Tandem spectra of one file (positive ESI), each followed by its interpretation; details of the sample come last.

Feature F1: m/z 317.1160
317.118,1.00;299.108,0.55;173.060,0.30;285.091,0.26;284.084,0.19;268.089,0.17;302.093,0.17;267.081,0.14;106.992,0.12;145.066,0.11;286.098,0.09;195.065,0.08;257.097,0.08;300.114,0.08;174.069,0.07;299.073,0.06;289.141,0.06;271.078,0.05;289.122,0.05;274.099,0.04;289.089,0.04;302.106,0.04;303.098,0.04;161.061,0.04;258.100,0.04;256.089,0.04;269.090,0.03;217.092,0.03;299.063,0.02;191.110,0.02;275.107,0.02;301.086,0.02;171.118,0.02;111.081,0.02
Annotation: Ion formula probably C21H17O3+. (p = 0.78). Observed at 301 s.
Peaks:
  145.066 = C10H9O+ (loss of C11H8O2)
  161.061 = C10H9O2+ (loss of C11H8O)
  173.060 = C11H9O2+ (loss of C10H8O)
  257.097 = C19H13O+ (loss of C2H4O2)
  267.081 = C20H11O+ (loss of CH6O2)
  271.078 = C19H11O2+ (loss of C2H6O)
  275.107 = C19H15O2+ (loss of C2H2O)
  285.091 = C20H13O2+ (loss of CH4O)
  289.089 = C19H13O3+ (loss of C2H4)
  289.122 = C20H17O2+ (loss of CO)
  299.108 = C21H15O2+ (loss of H2O)
  301.086 = C20H13O3+ (loss of CH4)
  317.118 = C21H17O3+ (precursor)

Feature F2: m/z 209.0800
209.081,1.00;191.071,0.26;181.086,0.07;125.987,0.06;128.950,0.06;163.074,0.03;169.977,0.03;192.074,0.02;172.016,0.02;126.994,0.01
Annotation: C11H13O4+; most likely C11H12O4 as [M+H]+. No structure assigned. (p = 0.82). Observed at 327 s.
Possible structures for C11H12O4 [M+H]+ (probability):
  6-Methoxymellein, COc1cc(O)c2c(c1)CC(C)OC2=O (0.09)
  6,8-dihydroxy-3,4-dimethyl-3,4-dihydroisochromen-1-one, CC1OC(=O)c2c(O)cc(O)cc2C1C (0.05)
  COc1cc2c(c(O)c1C=O)COCC2 (0.04)
  other (0.82)
Peaks:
  163.074 = C10H11O2+ (loss of CH2O2)
  181.086 = C10H13O3+ (loss of CO)
  191.071 = C11H11O3+ (loss of H2O)
  209.081 = C11H13O4+ (precursor)

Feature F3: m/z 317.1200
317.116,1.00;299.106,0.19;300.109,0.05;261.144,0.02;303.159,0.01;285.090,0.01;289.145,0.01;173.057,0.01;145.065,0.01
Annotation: Ion formula probably C21H17O3+. A better scan would help confirm this. (p = 0.76). Observed at 300 s.
Peaks:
  145.065 = C10H9O+ (loss of C11H8O2)
  285.090 = C20H13O2+ (loss of CH4O)
  299.106 = C21H15O2+ (loss of H2O)
  317.116 = C21H17O3+ (precursor)

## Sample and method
Study organism: Fungi
MS platform: Xevo G2-S QTof
Method: Xevo G2-S QTof, C18 reverse phase, ESI positive
Medium: solid medium
Extract: ethyl acetate
Material: fungal culture extract
Study: Fungi from Brazilian Amazon -.
Repository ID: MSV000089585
